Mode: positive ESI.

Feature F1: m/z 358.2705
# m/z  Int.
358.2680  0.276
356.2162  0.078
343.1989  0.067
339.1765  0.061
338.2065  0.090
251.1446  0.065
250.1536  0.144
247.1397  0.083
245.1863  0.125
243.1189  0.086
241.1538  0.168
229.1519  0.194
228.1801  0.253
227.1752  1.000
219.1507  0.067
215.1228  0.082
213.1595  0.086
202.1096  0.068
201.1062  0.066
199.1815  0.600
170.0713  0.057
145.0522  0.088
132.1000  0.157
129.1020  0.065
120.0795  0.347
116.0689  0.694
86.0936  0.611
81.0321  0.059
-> Composition C18H36N3O4+; not identified further. This scan alone may not settle the call. tR 3.3 min.

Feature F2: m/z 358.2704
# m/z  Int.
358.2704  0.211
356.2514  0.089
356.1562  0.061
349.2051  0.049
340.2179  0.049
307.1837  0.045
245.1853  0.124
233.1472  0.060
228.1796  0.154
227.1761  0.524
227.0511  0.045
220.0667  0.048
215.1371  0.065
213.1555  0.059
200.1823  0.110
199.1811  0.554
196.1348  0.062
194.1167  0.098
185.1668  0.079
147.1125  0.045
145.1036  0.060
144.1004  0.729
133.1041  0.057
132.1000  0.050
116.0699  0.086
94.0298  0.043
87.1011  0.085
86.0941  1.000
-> Composition C18H36N3O4+; not identified further. This scan alone may not settle the call. tR 3.3 min.

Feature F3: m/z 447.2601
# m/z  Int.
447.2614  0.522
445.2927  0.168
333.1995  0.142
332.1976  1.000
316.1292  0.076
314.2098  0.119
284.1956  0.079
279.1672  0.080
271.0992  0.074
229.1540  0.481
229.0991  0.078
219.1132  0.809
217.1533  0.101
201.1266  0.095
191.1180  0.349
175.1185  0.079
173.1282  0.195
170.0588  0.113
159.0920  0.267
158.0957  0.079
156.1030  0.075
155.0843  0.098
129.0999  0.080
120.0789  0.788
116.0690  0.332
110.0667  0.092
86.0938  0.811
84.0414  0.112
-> By mass alone: 158.0957 C11H12N+, 155.0843 C12H11+. tR 3.4 min.

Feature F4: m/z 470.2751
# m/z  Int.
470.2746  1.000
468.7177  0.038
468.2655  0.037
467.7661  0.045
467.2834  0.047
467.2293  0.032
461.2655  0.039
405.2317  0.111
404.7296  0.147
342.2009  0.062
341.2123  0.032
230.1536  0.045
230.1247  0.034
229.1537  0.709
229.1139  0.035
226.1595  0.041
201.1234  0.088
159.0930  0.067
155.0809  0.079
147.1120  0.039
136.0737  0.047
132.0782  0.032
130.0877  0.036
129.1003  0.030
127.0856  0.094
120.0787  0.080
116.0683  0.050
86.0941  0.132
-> By mass alone: 155.0809 C7H11N2O2+, 147.1120 C6H15N2O2+. tR 3.4 min.

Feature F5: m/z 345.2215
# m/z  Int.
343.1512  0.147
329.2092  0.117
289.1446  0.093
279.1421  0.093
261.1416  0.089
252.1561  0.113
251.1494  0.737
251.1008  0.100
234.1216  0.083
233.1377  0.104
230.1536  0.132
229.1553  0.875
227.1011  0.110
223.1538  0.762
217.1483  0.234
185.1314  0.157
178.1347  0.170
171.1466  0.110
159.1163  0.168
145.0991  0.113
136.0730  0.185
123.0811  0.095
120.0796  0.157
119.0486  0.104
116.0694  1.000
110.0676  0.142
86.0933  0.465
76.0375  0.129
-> By mass alone: 159.1163 C12H15+, 120.0796 C8H10N+, 116.0694 C5H10NO2+. Often a marker: 120.0796 (phenylalanine immonium); isomers are possible. tR 3.6 min.

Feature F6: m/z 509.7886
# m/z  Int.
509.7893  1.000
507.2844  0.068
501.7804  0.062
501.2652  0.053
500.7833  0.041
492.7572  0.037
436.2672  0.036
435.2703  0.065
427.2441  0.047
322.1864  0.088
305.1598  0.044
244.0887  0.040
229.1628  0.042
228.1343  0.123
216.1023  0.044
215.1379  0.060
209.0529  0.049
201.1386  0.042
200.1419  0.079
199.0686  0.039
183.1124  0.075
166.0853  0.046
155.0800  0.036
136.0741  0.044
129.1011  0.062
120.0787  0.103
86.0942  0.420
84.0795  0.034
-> Not annotated. tR 3.6 min.

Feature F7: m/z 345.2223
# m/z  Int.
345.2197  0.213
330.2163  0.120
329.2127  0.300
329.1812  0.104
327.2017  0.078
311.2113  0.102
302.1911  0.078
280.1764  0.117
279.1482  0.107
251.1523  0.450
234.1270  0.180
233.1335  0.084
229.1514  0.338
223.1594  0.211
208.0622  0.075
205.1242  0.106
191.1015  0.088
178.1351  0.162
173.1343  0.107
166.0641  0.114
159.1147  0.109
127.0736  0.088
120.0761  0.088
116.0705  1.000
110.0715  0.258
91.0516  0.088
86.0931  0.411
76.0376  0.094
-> By mass alone: 116.0705 C5H10NO2+. tR 3.6 min.

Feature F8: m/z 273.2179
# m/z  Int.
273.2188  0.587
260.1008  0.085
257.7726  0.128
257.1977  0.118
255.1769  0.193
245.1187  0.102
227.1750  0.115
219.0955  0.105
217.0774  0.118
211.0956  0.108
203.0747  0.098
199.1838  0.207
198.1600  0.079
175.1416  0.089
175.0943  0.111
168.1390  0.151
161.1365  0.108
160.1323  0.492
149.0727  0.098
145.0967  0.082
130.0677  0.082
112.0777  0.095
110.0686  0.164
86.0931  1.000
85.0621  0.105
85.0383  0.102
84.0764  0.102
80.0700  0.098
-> Losses from the precursor: C2H6O to 227.1750. By mass alone: 145.0967 C6H13N2O2+. tR 3.6 min.

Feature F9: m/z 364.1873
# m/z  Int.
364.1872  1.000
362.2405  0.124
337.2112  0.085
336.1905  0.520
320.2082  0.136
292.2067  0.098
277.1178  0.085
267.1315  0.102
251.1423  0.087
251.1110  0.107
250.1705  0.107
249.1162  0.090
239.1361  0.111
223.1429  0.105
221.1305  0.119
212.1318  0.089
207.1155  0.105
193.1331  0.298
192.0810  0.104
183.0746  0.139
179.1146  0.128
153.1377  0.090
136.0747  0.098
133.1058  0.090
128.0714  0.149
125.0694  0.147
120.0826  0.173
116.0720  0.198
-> Tentative composition C18H26N3O5+. This scan alone may not settle the call. (p = 0.89). tR 3.7 min.

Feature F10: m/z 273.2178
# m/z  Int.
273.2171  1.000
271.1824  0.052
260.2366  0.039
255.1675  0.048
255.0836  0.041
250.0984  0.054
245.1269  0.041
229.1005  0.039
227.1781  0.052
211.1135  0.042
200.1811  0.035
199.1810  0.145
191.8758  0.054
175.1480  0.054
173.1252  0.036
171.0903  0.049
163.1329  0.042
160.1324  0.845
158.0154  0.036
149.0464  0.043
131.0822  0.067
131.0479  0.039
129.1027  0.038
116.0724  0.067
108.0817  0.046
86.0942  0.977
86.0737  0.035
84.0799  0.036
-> Tentative composition C14H29N2O3+. This scan alone may not settle the call. tR 3.7 min.

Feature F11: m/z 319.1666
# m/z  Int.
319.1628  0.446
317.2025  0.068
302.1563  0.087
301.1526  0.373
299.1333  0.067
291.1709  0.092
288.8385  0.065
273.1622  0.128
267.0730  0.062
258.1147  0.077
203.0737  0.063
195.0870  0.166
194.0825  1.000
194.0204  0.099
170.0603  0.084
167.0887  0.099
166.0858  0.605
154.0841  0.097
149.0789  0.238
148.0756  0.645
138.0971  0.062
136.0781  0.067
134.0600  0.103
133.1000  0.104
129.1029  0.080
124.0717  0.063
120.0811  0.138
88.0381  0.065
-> C17H23N2O4+; most likely C17H22N2O4 as [M+H]+. No structure assigned. This scan alone may not settle the call. (p = 0.77). tR 3.7 min.
Possible structures for C17H22N2O4 [M+H]+ (probability): CCc1c(Cc2[nH]c(C(=O)O)c(C)c2CC)[nH]c(C(=O)O)c1C 0.17; other 0.83

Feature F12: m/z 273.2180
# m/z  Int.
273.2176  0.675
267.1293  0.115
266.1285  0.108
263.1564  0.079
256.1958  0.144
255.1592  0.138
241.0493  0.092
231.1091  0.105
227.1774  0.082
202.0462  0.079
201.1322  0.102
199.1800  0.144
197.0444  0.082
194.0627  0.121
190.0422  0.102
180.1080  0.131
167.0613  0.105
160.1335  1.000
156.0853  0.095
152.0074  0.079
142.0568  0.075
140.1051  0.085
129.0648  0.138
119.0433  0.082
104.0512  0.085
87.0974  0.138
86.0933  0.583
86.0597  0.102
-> Tentative composition C14H29N2O3+. This scan alone may not settle the call. tR 3.7 min.

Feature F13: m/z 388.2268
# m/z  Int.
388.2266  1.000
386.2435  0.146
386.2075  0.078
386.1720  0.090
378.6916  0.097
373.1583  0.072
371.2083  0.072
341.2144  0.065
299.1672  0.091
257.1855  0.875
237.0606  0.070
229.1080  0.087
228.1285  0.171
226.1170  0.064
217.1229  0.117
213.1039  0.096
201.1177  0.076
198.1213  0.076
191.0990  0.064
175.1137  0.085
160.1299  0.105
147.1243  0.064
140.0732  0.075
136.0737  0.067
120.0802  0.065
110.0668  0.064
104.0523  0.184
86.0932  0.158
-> Fragment formulas: 299.1672 C16H27O3S+, 257.1855 C13H25N2O3+, 213.1039 C10H17N2OS+, 175.1137 C9H19OS+, 120.0802 C8H10N+, 104.0523 C4H10NS+. Tentatively CSCCC(N)C(=O)NCC1CCC(C(=O)NC(C(=O)O)C(C)C)CC1 (C18H33N3O4S, [M+H]+). (p = 0.68). tR 3.7 min.
Possible structures for C18H33N3O4S [M+H]+ (probability): CSCCC(N)C(=O)NCC1CCC(C(=O)NC(C(=O)O)C(C)C)CC1 0.68; other 0.32

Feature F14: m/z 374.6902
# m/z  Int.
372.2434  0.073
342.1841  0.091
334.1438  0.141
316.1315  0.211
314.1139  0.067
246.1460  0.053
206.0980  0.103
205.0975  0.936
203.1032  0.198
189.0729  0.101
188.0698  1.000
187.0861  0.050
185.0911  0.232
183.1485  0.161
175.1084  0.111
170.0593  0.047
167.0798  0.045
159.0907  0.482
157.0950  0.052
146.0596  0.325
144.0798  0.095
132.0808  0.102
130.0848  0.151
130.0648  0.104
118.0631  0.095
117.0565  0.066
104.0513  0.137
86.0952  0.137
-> By mass alone: 159.0907 C10H11N2+, 144.0798 C10H10N+, 132.0808 C9H10N+, 130.0648 C9H8N+, 86.0952 C5H12N+. Often a marker: 159.0907 (tryptophan immonium); isomers are possible. tR 3.8 min.

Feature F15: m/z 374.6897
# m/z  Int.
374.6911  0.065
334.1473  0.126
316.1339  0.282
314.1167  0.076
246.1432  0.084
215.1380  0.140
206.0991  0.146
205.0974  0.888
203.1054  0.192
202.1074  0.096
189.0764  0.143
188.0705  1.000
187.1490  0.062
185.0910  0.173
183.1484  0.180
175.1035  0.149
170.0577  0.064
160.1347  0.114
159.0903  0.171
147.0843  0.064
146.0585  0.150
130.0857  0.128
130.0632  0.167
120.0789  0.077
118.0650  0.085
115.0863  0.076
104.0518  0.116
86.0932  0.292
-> By mass alone: 159.0903 C10H11N2+, 118.0650 C8H8N+, 115.0863 C5H11N2O+. Often a marker: 159.0903 (tryptophan immonium); isomers are possible. tR 3.8 min.

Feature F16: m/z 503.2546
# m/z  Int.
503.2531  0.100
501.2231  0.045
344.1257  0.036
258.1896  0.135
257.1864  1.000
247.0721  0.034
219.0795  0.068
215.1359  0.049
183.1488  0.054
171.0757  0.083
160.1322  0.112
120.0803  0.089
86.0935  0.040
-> Fragments: 160.1322 C8H18NO2+, 120.0803 C8H10N+. C22H39N4O7S+; most likely C22H38N4O7S as [M+H]+. No structure assigned. (p = 0.90). tR 3.8 min.

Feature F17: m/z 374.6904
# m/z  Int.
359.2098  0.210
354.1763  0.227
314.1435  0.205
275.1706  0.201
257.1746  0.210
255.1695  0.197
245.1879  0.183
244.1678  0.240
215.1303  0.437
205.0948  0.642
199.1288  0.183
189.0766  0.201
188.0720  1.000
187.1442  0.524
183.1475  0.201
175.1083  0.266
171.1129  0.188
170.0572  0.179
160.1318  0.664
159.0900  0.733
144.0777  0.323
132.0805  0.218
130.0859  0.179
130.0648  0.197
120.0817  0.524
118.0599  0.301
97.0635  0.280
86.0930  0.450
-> By mass alone: 132.0805 C9H10N+, 130.0859 C6H12NO2+, 130.0648 C9H8N+. Often a marker: 130.0648 (indole methylene); isomers are possible. tR 3.9 min.

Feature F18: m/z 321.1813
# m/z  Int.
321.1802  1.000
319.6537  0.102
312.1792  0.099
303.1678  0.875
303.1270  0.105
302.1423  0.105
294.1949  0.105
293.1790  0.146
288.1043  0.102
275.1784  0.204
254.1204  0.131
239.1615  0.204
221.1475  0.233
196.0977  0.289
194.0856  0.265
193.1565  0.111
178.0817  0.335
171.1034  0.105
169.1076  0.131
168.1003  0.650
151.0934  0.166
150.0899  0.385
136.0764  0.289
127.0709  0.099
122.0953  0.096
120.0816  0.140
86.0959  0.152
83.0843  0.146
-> Assigned ions: 303.1678 C17H23N2O3+, 168.1003 C9H14NO2+. C17H25N2O4+; most likely C17H24N2O4 as [M+H]+. No structure assigned. tR 3.9 min.

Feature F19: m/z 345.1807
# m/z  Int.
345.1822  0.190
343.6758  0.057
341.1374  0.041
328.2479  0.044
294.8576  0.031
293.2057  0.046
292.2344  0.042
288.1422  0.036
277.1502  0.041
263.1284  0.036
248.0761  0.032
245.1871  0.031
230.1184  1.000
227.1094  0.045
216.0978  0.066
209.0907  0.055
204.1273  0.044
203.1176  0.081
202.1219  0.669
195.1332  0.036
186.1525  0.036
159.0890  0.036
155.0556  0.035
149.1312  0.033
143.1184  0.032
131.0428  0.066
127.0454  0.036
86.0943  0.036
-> Peaks explained: 209.0907 C10H13N2O3+, 203.1176 C12H15N2O+, 202.1219 C13H16NO+. C19H25N2O4+; most likely C19H24N2O4 as [M+H]+. No structure assigned. tR 4.0 min.

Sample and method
Organism: Mus musculus
Instrument: maXis
Preparation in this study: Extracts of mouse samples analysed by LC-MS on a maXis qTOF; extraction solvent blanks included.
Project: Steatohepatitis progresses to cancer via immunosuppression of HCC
Keywords: HCC, NAFLD, NASH
